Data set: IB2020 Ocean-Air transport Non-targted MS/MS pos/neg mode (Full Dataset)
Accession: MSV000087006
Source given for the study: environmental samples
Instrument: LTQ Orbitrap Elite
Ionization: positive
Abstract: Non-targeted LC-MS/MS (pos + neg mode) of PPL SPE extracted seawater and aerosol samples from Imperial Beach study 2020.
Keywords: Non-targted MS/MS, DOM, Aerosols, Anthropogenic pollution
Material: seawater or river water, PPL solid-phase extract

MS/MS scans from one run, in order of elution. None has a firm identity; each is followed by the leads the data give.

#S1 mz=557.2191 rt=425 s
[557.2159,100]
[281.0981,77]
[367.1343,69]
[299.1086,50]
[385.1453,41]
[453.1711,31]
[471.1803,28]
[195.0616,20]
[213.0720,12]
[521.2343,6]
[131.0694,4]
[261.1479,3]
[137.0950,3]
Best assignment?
Likely CC(O)CC(=O)OC(C)CC(=O)OC(C)CC(=O)OC(C)CC(=O)OC(C)CC(=O)OC(C)CC(=O)O (C24H38O13, [M+Na]+).
Peak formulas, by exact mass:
  557.2159 precursor
  471.1803 C20H32NaO11+ (C4H6O2 lost)
  453.1711 C20H30NaO10+
  385.1453 C16H26NaO9+
  367.1343 C16H24NaO8+
  299.1086 C12H20NaO7+
  281.0981 C12H18NaO6+
  213.0720 C8H14NaO5+
  195.0616 C8H12NaO4+
  137.0950 C9H13O+
  131.0694 C6H11O3+ (piece *C(C)OC(=O)CC(C)O)
Candidates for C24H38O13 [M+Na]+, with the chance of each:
  CC(O)CC(=O)OC(C)CC(=O)OC(C)CC(=O)OC(C)CC(=O)OC(C)CC(=O)OC(C)CC(=O)O, p=0.78
  not listed, p=0.22

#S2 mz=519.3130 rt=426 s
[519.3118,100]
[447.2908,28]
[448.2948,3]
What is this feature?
Likely formula C24H48O10 ([M+Na]+, ion C24H48NaO10+).
Peak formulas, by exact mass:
  519.3118 precursor
  447.2908 C21H44NaO8+ (C3H4O2 lost)
Candidates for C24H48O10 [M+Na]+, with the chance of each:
  CC(O)COC(C)COC(C)COC(C)COC(C)COC(C)COC(C)COCCC(=O)O, p=0.22
  CC(O)COC(C)COC(C)COC(C)COC(C)COC(C)COC(C)COC(C)C(=O)O (in silico), p=0.04
  CCCCCCCOCCOCCOCCOCCOCCOCCOCCOCCC(=O)O, p=0.03
  CC(CO)OCC(C)OCC(C)OCC(C)OCC(C)OCC(C)OCC(C)OCCC(=O)O (in silico), p=0.03
  not listed, p=0.68

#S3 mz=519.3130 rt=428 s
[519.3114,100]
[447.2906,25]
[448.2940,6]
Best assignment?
Likely formula C24H48O10 ([M+Na]+, ion C24H48NaO10+).
Peak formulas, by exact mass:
  519.3114 precursor
  447.2906 C21H44NaO8+ (C3H4O2 lost)
Candidates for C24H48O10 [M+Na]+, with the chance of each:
  CC(O)COC(C)COC(C)COC(C)COC(C)COC(C)COC(C)COCCC(=O)O, p=0.22
  CC(O)COC(C)COC(C)COC(C)COC(C)COC(C)COC(C)COC(C)C(=O)O (in silico), p=0.04
  CCCCCCCOCCOCCOCCOCCOCCOCCOCCOCCC(=O)O, p=0.03
  CC(CO)OCC(C)OCC(C)OCC(C)OCC(C)OCC(C)OCC(C)OCCC(=O)O (in silico), p=0.03
  not listed, p=0.68

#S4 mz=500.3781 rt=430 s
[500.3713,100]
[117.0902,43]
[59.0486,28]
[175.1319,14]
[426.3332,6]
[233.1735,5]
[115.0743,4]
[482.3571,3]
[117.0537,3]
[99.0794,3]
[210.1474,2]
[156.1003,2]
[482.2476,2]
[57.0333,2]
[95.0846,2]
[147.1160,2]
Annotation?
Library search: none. No formula scored well. By mass alone: 117.0902 C6H13O2+, 117.0537 C5H9O3+, 115.0743 C6H11O2+, 99.0794 C6H11O+, 59.0486 C3H7O+.

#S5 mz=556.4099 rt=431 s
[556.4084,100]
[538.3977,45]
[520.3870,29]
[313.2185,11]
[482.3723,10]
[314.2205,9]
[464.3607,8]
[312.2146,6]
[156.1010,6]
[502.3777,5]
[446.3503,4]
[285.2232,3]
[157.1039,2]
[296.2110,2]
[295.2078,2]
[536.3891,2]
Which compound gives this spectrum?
Ion formula probably C33H54N3O4+.
Peak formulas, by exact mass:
  556.4084 precursor
  538.3977 C33H52N3O3+ (H2O lost)
  520.3870 C33H50N3O2+ (2 H2O lost)
  464.3607 C30H46N3O+ (C3H8O3 lost)
  446.3503 C30H44N3+
  314.2205 C19H28N3O+
  312.2146 C17H30NO4+
  296.2110 C19H26N3+
  156.1010 C8H14NO2+

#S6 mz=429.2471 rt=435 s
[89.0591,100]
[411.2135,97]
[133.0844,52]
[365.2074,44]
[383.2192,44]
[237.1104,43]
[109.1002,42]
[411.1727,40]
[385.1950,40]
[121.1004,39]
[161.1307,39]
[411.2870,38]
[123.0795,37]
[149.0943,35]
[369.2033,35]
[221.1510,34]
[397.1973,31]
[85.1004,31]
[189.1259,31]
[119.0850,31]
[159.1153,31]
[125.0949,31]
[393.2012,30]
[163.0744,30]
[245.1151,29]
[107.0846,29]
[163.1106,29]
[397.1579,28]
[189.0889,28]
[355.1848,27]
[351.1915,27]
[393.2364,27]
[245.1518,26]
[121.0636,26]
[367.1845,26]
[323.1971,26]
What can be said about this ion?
Ion formula probably C22H37O8+.
Peak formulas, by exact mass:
  237.1104 C13H17O4+
  189.1259 C13H17O+
  189.0889 C12H13O2+
  163.1106 C11H15O+
  163.0744 C10H11O2+
  161.1307 C12H17+
  159.1153 C12H15+
  149.0943 C10H13O+
  133.0844 C6H13O3+
  125.0949 C8H13O+
  123.0795 C8H11O+
  121.1004 C9H13+
  121.0636 C8H9O+
  119.0850 C9H11+
  109.1002 C8H13+
  107.0846 C8H11+
  89.0591 C4H9O2+
  85.1004 C6H13+

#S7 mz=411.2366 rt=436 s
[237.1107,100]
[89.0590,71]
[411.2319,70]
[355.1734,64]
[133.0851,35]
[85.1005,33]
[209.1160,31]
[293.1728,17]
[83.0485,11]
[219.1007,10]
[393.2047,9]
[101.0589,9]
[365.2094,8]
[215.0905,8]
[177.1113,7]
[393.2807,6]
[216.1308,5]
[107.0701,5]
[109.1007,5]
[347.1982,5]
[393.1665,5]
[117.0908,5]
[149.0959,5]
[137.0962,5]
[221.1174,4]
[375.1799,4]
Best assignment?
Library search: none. Ranked ion formulas (unconfirmed): C22H35O7+, score 0.78. If right, neutral C22H34O7, [M+H]+. If C22H35O7+: fragments: 355.1734 C18H27O7+, 293.1728 C17H25O4+, 237.1107 C13H17O4+, 219.1007 C13H15O3+, 215.0905 C10H15O5+, 209.1160 C12H17O3+, 177.1113 C8H17O4+, 149.0959 C10H13O+, 133.0851 C6H13O3+, 117.0908 C6H13O2+, 109.1007 C8H13+, 107.0701 C4H11O3+, 101.0589 C5H9O2+, 89.0590 C4H9O2+, 85.1005 C6H13+, 83.0485 C5H7O+. Precursor loses C4H8 to 355.1734.

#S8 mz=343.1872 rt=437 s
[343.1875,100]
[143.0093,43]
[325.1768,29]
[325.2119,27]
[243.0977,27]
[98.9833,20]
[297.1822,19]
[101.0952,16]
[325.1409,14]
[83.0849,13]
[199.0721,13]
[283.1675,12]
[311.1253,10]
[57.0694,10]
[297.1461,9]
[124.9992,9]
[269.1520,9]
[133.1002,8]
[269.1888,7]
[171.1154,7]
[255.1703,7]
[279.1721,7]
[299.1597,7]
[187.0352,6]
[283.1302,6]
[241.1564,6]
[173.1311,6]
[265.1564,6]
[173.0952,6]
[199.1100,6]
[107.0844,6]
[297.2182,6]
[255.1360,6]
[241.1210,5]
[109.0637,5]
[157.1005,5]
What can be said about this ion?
Tentatively bis(2-butoxyethyl) 2-hydroxyethyl phosphate, CCCCOCCOP(=O)(OCCO)OCCOCCCC (C14H31O7P, [M+H]+).
Peak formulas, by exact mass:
  343.1875 precursor
  299.1597 C12H28O6P+ (C2H4O lost)
  255.1703 C11H28O4P+ (C3H4O3 lost)
  243.0977 C8H20O6P+
  199.0721 C6H16O5P+
  187.0352 C4H12O6P+
  173.1311 C13H17+
  173.0952 C12H13O+
  171.1154 C13H15+
  157.1005 C12H13+
  143.0093 C2H8O5P+
  133.1002 C10H13+
  124.9992 C2H6O4P+
  109.0637 C7H9O+
  107.0844 C8H11+
  101.0952 C6H13O+
  98.9833 H4O4P+
  83.0849 C6H11+
  57.0694 C4H9+
Candidates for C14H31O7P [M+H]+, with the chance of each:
  bis(2-butoxyethyl) 2-hydroxyethyl phosphate, CCCCOCCOP(=O)(OCCO)OCCOCCCC, p=0.58
  not listed, p=0.42

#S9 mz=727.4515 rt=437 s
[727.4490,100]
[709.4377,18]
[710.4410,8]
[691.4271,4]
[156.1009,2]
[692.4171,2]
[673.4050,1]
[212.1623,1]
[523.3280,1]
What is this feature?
Likely formula C41H62N2O9 ([M+H]+, ion C41H63N2O9+).
Peak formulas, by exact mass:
  727.4490 precursor
  709.4377 C41H61N2O8+ (H2O lost)
  691.4271 C41H59N2O7+ (2 H2O lost)
  212.1623 C12H22NO2+
  156.1009 C8H14NO2+

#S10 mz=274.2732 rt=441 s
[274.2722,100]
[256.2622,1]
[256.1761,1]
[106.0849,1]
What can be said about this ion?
The ion is C16H36NO2+.
Peak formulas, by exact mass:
  274.2722 precursor
  256.2622 C16H34NO+ (H2O lost)
  106.0849 C4H12NO2+
Candidates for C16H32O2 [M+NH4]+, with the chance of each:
  Palmitic acid, CCCCCCCCCCCCCCCC(=O)O, p=0.30
  not listed, p=0.70

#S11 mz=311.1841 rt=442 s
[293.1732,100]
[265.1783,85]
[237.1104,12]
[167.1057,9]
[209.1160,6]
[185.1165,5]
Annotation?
Likely formula C17H26O5 ([M+H]+, ion C17H27O5+). This scan alone may not settle the call.
Peak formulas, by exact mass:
  293.1732 C17H25O4+ (H2O lost)
  265.1783 C16H25O3+ (CH2O2 lost)
  237.1104 C13H17O4+ (C4H10O lost)
  209.1160 C12H17O3+
  185.1165 C10H17O3+
  167.1057 C10H15O2+

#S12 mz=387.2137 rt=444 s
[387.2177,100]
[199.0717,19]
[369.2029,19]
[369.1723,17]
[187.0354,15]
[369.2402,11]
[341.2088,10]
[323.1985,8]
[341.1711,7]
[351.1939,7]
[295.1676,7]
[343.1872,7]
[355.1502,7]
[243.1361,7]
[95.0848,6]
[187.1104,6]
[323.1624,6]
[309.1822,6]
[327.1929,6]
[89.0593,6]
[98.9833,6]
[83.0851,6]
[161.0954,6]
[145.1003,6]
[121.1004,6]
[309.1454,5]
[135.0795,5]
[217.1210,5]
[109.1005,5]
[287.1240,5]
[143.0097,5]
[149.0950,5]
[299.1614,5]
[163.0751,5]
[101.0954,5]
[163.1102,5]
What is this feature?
Ion formula probably C21H32NaO5+. Another ion of the same compound would help confirm this.
Peak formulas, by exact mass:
  341.1711 C19H26NaO4+ (C2H6O lost)
  327.1929 C21H27O3+ (H5NaO2 lost)
  309.1822 C21H25O2+ (H7NaO3 lost)
  299.1614 C19H23O3+ (C2H9NaO2 lost)
  295.1676 C20H23O2+ (CH9NaO3 lost)
  287.1240 C15H20NaO4+
  243.1361 C16H19O2+
  217.1210 C14H17O2+
  199.0717 C11H12NaO2+
  187.1104 C13H15O+
  187.0354 C9H8NaO3+
  163.1102 C11H15O+
  163.0751 C10H11O2+
  161.0954 C11H13O+
  149.0950 C10H13O+
  145.1003 C11H13+
  143.0097 C7H4NaO2+
  135.0795 C9H11O+
  121.1004 C9H13+
  109.1005 C8H13+
  101.0954 C6H13O+
  95.0848 C7H11+
  83.0851 C6H11+

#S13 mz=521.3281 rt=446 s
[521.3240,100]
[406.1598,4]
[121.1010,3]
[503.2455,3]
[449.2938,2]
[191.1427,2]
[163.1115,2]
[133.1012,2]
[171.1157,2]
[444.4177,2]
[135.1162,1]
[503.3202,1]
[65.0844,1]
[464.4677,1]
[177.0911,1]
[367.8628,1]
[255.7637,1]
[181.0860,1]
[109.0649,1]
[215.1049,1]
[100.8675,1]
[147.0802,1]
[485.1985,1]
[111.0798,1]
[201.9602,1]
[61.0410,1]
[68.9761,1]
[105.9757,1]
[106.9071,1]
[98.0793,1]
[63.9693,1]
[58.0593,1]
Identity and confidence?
The ion is C24H50NaO10+. Another ion of the same compound would help confirm this.

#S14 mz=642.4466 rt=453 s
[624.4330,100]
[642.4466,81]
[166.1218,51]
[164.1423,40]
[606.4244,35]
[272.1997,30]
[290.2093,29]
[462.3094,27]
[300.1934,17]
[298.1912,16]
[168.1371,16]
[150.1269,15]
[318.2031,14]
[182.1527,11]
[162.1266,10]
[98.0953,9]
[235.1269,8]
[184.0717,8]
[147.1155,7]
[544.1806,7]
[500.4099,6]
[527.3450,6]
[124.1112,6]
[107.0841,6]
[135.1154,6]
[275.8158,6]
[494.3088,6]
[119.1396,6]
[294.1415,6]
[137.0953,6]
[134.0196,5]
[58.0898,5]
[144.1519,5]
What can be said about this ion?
Ion formula probably C37H60N3O6+. This scan alone may not settle the call.
Peak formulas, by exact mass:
  642.4466 precursor
  624.4330 C37H58N3O5+ (H2O lost)
  606.4244 C37H56N3O4+ (2 H2O lost)
  527.3450 C31H47N2O5+
  462.3094 C31H42O3+•
  300.1934 C19H26NO2+
  298.1912 C20H26O2+•
  290.2093 C18H28NO2+
  272.1997 C18H26NO+
  235.1269 C9H19N2O5+
  182.1527 C11H20NO+
  168.1371 C10H18NO+
  166.1218 C10H16NO+
  164.1423 C11H18N+
  162.1266 C11H16N+
  150.1269 C10H16N+
  147.1155 C11H15+
  137.0953 C9H13O+
  135.1154 C10H15+
  124.1112 C8H14N+
  107.0841 C8H11+
  98.0953 C6H12N+

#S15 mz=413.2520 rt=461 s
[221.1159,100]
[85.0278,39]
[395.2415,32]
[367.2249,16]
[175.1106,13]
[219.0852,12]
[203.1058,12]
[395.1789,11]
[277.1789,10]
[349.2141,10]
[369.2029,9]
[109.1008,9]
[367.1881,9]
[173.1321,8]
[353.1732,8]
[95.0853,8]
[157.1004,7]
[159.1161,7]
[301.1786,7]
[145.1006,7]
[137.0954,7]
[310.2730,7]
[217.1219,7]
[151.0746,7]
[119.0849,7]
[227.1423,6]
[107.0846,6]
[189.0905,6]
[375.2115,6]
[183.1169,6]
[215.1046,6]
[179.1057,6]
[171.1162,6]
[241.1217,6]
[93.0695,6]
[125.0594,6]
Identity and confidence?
Likely formula C22H36O7 ([M+H]+, ion C22H37O7+).
Peak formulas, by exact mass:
  301.1786 C19H25O3+
  277.1789 C17H25O3+
  227.1423 C16H19O+
  221.1159 C13H17O3+
  219.0852 C9H15O6+
  217.1219 C14H17O2+
  215.1046 C14H15O2+
  203.1058 C13H15O2+
  189.0905 C12H13O2+
  179.1057 C11H15O2+
  175.1106 C12H15O+
  173.1321 C13H17+
  171.1162 C13H15+
  159.1161 C12H15+
  157.1004 C12H13+
  151.0746 C9H11O2+
  145.1006 C11H13+
  137.0954 C9H13O+
  125.0594 C7H9O2+
  119.0849 C9H11+
  109.1008 C8H13+
  107.0846 C8H11+
  95.0853 C7H11+
  93.0695 C7H9+
  85.0278 C4H5O2+

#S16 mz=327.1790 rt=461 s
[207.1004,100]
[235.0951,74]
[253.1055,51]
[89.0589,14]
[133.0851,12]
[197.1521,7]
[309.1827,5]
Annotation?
Likely formula C17H26O6 ([M+H]+, ion C17H27O6+).
Peak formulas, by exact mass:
  253.1055 C13H17O5+ (C4H10O lost)
  207.1004 C12H15O3+
  197.1521 C12H21O2+
  133.0851 C6H13O3+
  89.0589 C4H9O2+
